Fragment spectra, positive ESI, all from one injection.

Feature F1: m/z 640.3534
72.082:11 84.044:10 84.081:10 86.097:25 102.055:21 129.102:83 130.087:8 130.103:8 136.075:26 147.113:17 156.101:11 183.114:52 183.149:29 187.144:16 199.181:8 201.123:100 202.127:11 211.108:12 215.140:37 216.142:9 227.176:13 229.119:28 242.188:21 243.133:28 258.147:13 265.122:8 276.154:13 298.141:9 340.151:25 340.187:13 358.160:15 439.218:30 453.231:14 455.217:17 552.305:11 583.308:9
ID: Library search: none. No formula scored well. By mass alone: 147.113 C6H15N2O2+, 129.102 C6H13N2O+, 102.055 C4H8NO2+, 86.097 C5H12N+, 84.081 C5H10N+, 84.044 C4H6NO+. Possible markers: 86.097 (leucine or isoleucine immonium). RT 238 s.

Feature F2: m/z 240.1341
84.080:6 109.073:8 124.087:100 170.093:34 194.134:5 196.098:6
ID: Assigned ions: 170.093 C7H12N3O2+, 124.087 C6H10N3+. C11H18N3O3+; most likely C11H17N3O3 as [M+H]+. No structure assigned. RT 29 s.

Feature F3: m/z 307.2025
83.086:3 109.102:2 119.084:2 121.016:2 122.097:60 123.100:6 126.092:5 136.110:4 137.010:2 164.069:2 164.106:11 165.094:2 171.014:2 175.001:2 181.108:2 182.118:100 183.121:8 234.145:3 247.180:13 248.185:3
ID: Tentative composition C17H27N2O3+. RT 271 s.

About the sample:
Source: Acinonyx jubatus
Mass spectrometer: maXis
Sample metadata: health: healthy; treatment: pre-transition diet; material: feces
Title: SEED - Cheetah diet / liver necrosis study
